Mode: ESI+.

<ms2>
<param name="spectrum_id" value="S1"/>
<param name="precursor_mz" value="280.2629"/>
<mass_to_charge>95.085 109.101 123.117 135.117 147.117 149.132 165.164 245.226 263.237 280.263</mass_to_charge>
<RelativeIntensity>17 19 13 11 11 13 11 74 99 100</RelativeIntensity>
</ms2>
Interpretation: Fragment formulas: 263.237 C18H31O+, 245.226 C18H29+, 109.101 C8H13+, 95.085 C7H11+. Likely the lipid FA 18:2 amide (C18H33NO, [M+H]+). Retention time: 30.2 min.

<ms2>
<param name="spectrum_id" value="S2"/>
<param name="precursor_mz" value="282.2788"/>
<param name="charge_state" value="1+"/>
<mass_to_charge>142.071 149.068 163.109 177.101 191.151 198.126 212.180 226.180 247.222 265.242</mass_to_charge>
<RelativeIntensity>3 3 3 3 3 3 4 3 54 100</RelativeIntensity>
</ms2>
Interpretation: The ion is C18H36NO+. This scan alone may not settle the call. Retention time: 30.2 min.

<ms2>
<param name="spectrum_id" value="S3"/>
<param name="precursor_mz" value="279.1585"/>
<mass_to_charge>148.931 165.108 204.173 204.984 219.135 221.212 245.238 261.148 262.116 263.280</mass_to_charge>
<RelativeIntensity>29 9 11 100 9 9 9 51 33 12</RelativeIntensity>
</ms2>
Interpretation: Ion formula probably C16H23O4+. Retention time: 30.5 min.

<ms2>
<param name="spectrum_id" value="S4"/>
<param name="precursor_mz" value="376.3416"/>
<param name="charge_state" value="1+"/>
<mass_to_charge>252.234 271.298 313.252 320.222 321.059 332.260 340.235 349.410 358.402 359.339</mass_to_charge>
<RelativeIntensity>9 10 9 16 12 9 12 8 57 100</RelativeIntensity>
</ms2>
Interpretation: Ion formula probably C21H46NO4+. Retention time: 30.6 min.
Structure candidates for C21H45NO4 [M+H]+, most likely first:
- 5-(hexadecylamino)pentane-1,2,3,4-tetrol, CCCCCCCCCCCCCCCCNCC(O)C(O)C(O)CO: 0.14
- other: 0.86

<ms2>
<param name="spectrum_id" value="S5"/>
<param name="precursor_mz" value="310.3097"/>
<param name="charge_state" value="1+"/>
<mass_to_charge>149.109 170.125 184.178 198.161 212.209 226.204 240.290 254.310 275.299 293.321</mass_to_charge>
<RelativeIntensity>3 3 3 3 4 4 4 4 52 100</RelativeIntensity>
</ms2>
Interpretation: Ion formula probably C20H40NO+. Some main peaks are unassigned, so the spectrum may be mixed. Retention time: 30.7 min.

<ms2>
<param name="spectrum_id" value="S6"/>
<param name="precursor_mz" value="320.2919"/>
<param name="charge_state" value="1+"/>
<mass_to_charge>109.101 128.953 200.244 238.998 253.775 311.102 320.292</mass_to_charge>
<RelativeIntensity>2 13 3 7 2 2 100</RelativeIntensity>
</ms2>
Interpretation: The ion is C19H39NNaO+. Another ion of the same compound would help confirm this. Retention time: 30.8 min.

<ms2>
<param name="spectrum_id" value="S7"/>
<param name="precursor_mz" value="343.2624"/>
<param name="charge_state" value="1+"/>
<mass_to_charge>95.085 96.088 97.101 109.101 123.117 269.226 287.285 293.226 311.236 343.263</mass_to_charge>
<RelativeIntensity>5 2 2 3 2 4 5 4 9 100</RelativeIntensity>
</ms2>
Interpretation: Peaks explained: 311.236 C22H31O+, 293.226 C22H29+, 269.226 C20H29+, 109.101 C8H13+, 97.101 C7H13+, 95.085 C7H11+. Tentatively the lipid FA 22:6 methyl ester (C23H34O2, [M+H]+). Retention time: 30.8 min.

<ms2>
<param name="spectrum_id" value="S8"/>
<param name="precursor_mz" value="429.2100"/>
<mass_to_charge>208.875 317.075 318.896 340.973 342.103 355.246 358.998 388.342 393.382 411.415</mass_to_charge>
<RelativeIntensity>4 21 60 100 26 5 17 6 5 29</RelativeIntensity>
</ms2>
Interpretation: Ion formula probably C20H38NaO4S2+. Another ion of the same compound would help confirm this. Retention time: 30.9 min.

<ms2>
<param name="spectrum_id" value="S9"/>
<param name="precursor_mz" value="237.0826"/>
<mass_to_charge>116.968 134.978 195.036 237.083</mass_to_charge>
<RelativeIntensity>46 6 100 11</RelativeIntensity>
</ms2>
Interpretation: Likely calcium adduct ion: CaC8H21O3S+. Retention time: 31.0 min.

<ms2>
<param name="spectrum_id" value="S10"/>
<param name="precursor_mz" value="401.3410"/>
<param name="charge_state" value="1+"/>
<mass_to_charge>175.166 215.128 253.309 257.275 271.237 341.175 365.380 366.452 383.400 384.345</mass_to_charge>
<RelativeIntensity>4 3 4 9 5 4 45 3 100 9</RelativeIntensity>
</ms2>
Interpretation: The ion is C27H45O2+. This scan alone may not settle the call. Some main peaks are unassigned, so the spectrum may be mixed. Retention time: 31.2 min.

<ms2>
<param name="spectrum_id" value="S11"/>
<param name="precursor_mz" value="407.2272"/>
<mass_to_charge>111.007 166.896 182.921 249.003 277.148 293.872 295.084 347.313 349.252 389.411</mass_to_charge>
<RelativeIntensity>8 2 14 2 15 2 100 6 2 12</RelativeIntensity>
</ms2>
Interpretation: The ion is C20H39O4S2+. This scan alone may not settle the call. Some main peaks are unassigned, so the spectrum may be mixed. Retention time: 31.3 min.

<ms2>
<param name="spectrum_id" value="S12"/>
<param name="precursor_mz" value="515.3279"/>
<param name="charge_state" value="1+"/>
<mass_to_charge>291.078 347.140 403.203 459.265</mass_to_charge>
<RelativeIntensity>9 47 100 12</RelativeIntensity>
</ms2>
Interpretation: Likely formula C31H47O4P ([M+H]+, ion C31H48O4P+). Retention time: 31.4 min.

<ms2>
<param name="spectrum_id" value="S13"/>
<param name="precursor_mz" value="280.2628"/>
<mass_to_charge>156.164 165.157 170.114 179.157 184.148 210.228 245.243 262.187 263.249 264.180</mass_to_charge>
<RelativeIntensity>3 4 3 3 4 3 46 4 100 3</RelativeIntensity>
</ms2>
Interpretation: The ion is C18H34NO+. This scan alone may not settle the call. Some main peaks are unassigned, so the spectrum may be mixed. Retention time: 31.5 min.

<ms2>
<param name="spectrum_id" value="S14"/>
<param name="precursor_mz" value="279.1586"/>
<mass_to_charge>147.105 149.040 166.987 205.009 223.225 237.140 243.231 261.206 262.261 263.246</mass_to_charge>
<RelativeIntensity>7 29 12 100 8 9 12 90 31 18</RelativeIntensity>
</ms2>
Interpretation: The ion is C16H23O4+. This scan alone may not settle the call. Retention time: 31.5 min.

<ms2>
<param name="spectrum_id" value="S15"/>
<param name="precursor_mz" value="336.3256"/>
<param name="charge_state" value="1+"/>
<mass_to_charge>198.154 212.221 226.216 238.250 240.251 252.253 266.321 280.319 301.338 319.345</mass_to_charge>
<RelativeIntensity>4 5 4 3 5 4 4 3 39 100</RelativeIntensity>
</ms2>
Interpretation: The ion is C22H42NO+. This scan alone may not settle the call. Some main peaks are unassigned, so the spectrum may be mixed. Retention time: 31.8 min.

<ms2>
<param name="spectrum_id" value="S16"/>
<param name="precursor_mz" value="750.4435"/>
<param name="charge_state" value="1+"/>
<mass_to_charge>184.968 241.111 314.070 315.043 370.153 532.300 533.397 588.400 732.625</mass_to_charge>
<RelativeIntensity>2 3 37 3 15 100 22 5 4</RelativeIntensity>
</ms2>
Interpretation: Ion formula probably C44H61N3NaO6+. This scan alone may not settle the call. Retention time: 31.8 min.

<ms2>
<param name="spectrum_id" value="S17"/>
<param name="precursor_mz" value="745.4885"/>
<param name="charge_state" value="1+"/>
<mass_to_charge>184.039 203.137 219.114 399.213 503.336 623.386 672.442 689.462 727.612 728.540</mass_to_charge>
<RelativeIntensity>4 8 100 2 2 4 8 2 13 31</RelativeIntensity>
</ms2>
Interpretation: Ion formula probably C44H65N4O6+. Another ion of the same compound would help confirm this. Retention time: 31.9 min.

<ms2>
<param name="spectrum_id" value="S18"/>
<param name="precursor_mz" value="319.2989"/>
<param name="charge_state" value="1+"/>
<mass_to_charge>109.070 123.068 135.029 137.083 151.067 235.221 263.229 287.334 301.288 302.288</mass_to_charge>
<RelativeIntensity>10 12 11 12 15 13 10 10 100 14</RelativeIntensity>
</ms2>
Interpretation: Ion formula probably C22H39O+. Retention time: 32.0 min.

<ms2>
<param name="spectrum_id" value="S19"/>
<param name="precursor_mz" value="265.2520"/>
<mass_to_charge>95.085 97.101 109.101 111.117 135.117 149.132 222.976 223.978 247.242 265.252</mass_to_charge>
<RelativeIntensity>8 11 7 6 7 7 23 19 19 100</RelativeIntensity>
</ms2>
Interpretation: Fragment formulas: 247.242 C18H31+, 149.132 C11H17+, 135.117 C10H15+, 109.101 C8H13+, 97.101 C7H13+, 95.085 C7H11+. The ion is C18H33O+. Class: Fatty Acyls. Retention time: 32.3 min.

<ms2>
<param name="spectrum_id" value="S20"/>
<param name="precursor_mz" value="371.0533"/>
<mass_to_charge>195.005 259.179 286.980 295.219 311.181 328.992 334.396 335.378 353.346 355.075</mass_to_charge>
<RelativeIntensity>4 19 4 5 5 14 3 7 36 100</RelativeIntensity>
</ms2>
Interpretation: Reads as metal adduct ion. This scan alone may not settle the call. Retention time: 32.3 min.

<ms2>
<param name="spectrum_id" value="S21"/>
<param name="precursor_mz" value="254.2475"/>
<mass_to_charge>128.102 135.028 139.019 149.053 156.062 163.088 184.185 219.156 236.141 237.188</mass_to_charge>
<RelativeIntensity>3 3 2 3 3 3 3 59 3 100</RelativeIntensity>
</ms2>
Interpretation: The ion is C16H32NO+. This scan alone may not settle the call. Some main peaks are unassigned, so the spectrum may be mixed. Retention time: 32.4 min.

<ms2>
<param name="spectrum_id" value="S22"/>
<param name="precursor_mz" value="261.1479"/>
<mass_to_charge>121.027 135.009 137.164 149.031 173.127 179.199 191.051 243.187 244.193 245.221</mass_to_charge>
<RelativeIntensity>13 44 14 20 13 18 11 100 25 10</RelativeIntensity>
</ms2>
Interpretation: Ion formula probably C16H21O3+. This scan alone may not settle the call. Some main peaks are unassigned, so the spectrum may be mixed. Retention time: 32.4 min.

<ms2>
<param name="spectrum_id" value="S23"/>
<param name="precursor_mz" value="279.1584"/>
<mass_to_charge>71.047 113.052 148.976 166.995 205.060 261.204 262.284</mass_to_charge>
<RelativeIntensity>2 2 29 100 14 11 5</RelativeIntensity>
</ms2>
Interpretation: Ion formula probably C16H23O4+. This scan alone may not settle the call. Some main peaks are unassigned, so the spectrum may be mixed. Retention time: 32.5 min.

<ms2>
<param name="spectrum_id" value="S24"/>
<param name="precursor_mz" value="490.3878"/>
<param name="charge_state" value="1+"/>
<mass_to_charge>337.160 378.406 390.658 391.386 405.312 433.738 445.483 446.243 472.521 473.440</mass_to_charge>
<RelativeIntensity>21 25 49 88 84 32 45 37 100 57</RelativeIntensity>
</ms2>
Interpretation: Ion formula probably C30H52NO4+. Retention time: 32.5 min.

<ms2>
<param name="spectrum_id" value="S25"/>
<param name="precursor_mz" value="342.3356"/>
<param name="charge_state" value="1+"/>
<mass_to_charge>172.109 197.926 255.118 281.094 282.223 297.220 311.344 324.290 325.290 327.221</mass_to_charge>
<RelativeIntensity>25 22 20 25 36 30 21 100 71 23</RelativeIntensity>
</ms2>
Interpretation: Ion formula probably C21H44NO2+. Retention time: 32.6 min.

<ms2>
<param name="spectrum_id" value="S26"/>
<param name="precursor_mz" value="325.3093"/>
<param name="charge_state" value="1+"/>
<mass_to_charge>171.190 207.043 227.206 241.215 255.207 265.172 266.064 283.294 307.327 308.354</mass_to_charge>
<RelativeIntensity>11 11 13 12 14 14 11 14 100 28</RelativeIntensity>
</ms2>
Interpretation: The ion is C21H41O2+. This scan alone may not settle the call. Some main peaks are unassigned, so the spectrum may be mixed. Retention time: 32.7 min.

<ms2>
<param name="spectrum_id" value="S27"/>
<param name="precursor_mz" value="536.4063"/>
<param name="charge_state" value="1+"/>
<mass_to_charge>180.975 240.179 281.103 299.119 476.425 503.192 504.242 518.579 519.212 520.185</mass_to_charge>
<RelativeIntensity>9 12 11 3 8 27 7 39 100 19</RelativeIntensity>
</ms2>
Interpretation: The ion is C28H59NO6P+. This scan alone may not settle the call. Retention time: 32.7 min.

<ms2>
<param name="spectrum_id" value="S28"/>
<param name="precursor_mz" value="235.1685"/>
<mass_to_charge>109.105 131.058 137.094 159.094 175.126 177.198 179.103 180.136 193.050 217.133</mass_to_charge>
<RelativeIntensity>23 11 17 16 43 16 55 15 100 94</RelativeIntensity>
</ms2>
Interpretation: Ion formula probably C15H23O2+. This scan alone may not settle the call. Some main peaks are unassigned, so the spectrum may be mixed. Retention time: 32.7 min.

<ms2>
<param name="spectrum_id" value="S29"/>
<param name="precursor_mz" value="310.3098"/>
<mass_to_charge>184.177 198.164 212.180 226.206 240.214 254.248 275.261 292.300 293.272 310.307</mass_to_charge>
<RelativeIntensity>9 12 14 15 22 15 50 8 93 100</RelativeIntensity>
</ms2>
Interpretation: Tentative formulas, best first: C20H40NO+ 0.79. If right, neutral C20H39NO, [M+H]+. Assuming C20H40NO+: assigned ions: 292.300 C20H38N+, 254.248 C16H32NO+. Neutral losses: C4H8 to 254.248. Retention time: 32.9 min.

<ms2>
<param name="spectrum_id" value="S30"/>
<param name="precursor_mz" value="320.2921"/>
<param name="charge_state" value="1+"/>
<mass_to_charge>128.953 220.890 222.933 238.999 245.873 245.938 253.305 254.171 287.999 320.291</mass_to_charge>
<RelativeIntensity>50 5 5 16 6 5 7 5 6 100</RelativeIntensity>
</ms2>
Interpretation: Ion formula probably C19H39NNaO+. Another ion of the same compound would help confirm this. Retention time: 33.0 min.

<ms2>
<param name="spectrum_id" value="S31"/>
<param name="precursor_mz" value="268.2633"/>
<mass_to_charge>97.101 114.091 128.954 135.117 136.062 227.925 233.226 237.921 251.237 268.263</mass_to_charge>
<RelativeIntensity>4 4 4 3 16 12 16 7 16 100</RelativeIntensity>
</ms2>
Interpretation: Fragment formulas: 251.237 C17H31O+, 233.226 C17H29+. Likely the lipid FA 17:1 amide (C17H33NO, [M+H]+). Retention time: 33.0 min.

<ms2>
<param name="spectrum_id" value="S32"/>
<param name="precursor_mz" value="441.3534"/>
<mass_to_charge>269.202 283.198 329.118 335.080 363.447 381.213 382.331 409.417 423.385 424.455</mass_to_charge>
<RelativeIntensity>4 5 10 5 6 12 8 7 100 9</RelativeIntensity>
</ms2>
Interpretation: Ion formula probably C24H50NaO5+. Another ion of the same compound would help confirm this. Retention time: 33.1 min.

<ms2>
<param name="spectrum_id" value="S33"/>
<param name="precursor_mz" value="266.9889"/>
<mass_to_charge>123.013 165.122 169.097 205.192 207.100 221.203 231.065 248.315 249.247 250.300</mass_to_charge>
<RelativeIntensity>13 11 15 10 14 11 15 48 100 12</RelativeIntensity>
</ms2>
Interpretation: Reads as inorganic or metal-containing ion. This scan alone may not settle the call. Retention time: 33.1 min.

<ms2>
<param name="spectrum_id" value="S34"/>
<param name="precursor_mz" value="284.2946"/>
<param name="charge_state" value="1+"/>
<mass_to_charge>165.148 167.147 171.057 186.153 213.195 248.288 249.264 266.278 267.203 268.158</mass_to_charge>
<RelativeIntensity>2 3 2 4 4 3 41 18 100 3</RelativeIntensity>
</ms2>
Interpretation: Ion formula probably C18H38NO+. Retention time: 33.2 min.

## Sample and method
Organism or sample type: Homo sapiens
Instrument: LTQ Orbitrap Velos
Sample: time: 3 hours; material: Calu-3 2B4 cells; method: lipidomics, positive mode; treatment: MERS-CoV delta16 mutant infection
Study: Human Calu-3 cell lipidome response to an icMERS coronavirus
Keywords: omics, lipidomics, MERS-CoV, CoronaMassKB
